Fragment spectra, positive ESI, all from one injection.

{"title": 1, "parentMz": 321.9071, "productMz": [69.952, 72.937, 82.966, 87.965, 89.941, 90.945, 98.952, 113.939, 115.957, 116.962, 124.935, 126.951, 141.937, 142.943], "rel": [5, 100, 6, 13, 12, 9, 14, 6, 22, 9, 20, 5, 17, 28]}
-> Reads as inorganic or metal-containing ion. (p = 0.80). Observed at 103 s.

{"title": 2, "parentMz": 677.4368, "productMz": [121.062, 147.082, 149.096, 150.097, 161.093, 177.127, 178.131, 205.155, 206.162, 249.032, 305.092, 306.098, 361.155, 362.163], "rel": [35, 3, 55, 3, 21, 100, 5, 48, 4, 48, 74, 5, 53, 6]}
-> Tentative composition C42H62O5P+. A better scan would help confirm this. (p = 0.75). Observed at 521 s.
Peaks: 149.096 C10H13O+; 177.127 C12H17O+; 205.155 C14H21O+

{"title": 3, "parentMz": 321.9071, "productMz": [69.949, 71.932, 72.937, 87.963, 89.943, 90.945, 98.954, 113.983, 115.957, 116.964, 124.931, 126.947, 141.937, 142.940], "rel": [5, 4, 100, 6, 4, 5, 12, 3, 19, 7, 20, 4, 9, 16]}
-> Reads as inorganic or metal-containing ion. (p = 0.80). Observed at 99 s.

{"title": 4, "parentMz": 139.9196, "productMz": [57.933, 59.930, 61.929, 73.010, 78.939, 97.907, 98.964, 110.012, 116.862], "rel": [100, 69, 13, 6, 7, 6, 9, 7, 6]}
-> Reads as inorganic or metal-containing ion. (p = 0.80). Observed at 671 s.

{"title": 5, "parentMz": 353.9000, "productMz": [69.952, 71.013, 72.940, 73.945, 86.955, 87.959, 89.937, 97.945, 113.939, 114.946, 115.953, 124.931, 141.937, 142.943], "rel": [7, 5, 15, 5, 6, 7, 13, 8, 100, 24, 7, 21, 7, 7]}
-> Reads as inorganic or metal-containing ion. (p = 0.80). Observed at 155 s.

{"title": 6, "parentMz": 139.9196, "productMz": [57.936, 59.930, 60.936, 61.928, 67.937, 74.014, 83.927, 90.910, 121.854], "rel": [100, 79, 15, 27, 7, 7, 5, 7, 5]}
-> Reads as inorganic or metal-containing ion. (p = 0.80). Observed at 666 s.

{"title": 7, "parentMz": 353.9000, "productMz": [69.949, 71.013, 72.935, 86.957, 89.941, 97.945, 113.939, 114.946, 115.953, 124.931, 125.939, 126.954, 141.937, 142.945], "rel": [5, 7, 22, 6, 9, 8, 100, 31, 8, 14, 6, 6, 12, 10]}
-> Reads as inorganic or metal-containing ion. (p = 0.80). Observed at 150 s.

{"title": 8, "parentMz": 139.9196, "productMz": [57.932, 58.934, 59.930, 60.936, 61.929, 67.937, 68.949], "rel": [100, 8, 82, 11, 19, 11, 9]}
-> Reads as inorganic or metal-containing ion. (p = 0.80). Observed at 667 s.

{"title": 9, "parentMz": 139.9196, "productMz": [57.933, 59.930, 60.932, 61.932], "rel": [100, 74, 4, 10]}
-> Reads as inorganic or metal-containing ion. (p = 0.80). Observed at 669 s.

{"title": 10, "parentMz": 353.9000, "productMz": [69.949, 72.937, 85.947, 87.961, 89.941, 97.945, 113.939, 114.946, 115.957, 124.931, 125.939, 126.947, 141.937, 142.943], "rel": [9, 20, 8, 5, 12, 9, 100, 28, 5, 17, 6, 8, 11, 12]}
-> Reads as inorganic or metal-containing ion. (p = 0.80). Observed at 153 s.

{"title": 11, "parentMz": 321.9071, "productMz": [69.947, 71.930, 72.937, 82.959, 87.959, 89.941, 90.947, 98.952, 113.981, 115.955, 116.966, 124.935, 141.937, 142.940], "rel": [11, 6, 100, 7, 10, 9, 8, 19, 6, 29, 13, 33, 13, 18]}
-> Reads as inorganic or metal-containing ion. (p = 0.80). Observed at 101 s.

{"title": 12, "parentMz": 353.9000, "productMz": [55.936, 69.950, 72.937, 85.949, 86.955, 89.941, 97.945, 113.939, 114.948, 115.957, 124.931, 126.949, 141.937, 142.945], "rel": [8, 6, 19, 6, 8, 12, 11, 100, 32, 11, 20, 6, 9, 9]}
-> Reads as inorganic or metal-containing ion. (p = 0.80). Observed at 158 s.

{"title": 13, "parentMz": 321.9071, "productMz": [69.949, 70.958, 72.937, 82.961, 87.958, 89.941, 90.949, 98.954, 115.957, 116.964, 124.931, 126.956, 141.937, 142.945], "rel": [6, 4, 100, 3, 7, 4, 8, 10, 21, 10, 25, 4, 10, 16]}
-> Reads as inorganic or metal-containing ion. (p = 0.80). Observed at 98 s.

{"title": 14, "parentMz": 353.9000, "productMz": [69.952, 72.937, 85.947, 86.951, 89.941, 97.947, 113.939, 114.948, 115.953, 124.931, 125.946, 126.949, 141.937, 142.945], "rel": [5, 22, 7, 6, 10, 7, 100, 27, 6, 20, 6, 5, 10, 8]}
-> Reads as inorganic or metal-containing ion. (p = 0.80). Observed at 154 s.

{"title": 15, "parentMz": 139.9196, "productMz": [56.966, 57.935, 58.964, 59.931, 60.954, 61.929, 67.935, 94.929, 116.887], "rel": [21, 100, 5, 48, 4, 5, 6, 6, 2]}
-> Reads as inorganic or metal-containing ion. A better scan would help confirm this. (p = 0.78). Observed at 673 s.

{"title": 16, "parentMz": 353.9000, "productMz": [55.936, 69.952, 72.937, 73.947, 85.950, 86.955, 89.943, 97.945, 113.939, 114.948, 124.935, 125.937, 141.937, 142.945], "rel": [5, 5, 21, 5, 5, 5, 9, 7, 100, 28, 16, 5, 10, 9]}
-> Reads as inorganic or metal-containing ion. (p = 0.80). Observed at 152 s.

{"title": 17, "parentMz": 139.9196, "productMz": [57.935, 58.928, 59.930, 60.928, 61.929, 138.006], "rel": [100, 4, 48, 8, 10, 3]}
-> Reads as inorganic or metal-containing ion. (p = 0.80). Observed at 668 s.

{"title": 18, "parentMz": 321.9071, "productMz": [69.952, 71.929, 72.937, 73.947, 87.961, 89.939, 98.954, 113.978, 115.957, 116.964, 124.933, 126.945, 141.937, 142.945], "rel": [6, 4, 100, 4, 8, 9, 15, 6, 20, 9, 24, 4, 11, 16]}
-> Reads as inorganic or metal-containing ion. (p = 0.80). Observed at 100 s.

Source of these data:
Species: Syzygium malaccense
Mass spectrometer: Xevo G2-S QTof
Preparation in this study: Fresh plant parts boiled in water (1:20 g/mL, 100 °C, 30 min), lyophilized, resuspended in 50:50 acetonitrile:water at 3 mg/mL; UPLC CSH Fluorophenyl column, positive ESI, Xevo G2-XS QTof, DDA.
Extract: hot water (100 °C, 30 min)
Material: fruit peel water extract
Latitude and longitude as deposited: 32.88 N, 117.23 W
Study: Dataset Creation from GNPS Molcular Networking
